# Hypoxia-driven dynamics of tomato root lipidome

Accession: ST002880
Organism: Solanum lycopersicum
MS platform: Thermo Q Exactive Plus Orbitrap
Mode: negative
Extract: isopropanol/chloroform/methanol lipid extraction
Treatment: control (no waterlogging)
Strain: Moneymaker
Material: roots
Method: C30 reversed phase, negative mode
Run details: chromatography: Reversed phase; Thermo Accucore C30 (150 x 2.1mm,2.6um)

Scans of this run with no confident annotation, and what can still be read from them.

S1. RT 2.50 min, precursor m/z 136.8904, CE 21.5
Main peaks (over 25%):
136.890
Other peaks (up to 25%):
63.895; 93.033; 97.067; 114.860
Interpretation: Likely inorganic or metal-containing ion. A better scan would help confirm this.

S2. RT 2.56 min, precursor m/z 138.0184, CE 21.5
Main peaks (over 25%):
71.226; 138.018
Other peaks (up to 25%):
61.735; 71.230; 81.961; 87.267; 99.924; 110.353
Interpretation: Likely inorganic or metal-containing ion. A better scan would help confirm this.

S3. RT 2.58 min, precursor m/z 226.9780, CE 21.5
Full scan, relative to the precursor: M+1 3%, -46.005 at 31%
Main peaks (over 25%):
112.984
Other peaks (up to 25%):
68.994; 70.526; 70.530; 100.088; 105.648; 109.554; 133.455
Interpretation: Likely inorganic or metal-containing ion. A better scan would help confirm this.

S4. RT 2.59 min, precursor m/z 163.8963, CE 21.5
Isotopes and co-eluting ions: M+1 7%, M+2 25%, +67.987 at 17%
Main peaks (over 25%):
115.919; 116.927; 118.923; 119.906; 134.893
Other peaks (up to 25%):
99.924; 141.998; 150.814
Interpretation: Likely inorganic or metal-containing ion.

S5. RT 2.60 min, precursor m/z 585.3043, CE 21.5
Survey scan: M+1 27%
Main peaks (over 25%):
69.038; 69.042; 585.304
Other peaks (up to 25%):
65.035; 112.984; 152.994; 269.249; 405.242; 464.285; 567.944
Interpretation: Composition C26H50O12P-; not identified further. A better scan would help confirm this.

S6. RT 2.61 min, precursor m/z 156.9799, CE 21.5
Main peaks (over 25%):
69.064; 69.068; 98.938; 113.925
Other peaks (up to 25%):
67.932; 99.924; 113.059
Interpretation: Likely inorganic or metal-containing ion. A better scan would help confirm this.

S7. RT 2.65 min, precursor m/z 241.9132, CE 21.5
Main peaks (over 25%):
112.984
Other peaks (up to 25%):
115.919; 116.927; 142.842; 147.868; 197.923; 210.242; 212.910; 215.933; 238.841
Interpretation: Likely inorganic or metal-containing ion.

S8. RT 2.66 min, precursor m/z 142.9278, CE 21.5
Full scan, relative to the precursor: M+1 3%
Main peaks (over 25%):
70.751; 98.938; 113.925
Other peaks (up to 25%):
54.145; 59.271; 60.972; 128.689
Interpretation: Likely inorganic or metal-containing ion. A better scan would help confirm this.

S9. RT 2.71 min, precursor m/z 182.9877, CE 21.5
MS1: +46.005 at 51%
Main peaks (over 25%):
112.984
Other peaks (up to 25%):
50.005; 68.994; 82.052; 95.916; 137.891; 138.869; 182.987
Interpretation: Likely inorganic or metal-containing ion.

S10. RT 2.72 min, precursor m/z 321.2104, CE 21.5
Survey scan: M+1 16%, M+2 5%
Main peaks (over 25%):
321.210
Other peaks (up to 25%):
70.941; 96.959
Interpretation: Tentative composition C16H33O4S-. A better scan would help confirm this.

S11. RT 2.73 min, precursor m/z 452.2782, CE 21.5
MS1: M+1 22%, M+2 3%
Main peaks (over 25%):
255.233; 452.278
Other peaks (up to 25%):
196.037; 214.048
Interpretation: Probably LPE 16:0, C21H44NO7P, as [M-H]-.
Peak formulas, by exact mass: m/z 452.278 C21H43NO7P- precursor; m/z 255.233 C16H31O2- (loss of C5H12NO5P); m/z 196.037 C5H11NO5P-

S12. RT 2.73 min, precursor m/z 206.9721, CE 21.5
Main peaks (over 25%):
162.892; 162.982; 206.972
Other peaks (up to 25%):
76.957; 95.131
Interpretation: Likely inorganic or metal-containing ion.

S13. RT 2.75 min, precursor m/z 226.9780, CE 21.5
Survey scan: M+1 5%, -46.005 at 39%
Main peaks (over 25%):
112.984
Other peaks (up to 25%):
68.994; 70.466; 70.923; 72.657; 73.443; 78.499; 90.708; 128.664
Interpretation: Likely inorganic or metal-containing ion. A better scan would help confirm this.

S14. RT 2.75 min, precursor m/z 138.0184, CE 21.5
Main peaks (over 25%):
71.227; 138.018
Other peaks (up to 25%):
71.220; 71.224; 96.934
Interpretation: Likely inorganic or metal-containing ion. A better scan would help confirm this.

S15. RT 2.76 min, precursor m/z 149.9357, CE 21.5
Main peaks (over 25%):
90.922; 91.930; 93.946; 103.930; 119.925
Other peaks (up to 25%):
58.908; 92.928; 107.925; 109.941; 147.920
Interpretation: Likely inorganic or metal-containing ion.
